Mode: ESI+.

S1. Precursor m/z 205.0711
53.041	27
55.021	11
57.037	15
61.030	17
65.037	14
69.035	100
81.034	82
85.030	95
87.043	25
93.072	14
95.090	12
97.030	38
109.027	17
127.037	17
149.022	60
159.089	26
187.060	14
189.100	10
Best ion formula, uncertain: C8H13O6+. This spectrum alone may not be enough to confirm it. Retention 3.1 min.

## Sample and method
Source given for the study: vinegar
Mass spectrometer: Agilent 5977B,  TripleTOF5600
Material: commercial vinegar
Study: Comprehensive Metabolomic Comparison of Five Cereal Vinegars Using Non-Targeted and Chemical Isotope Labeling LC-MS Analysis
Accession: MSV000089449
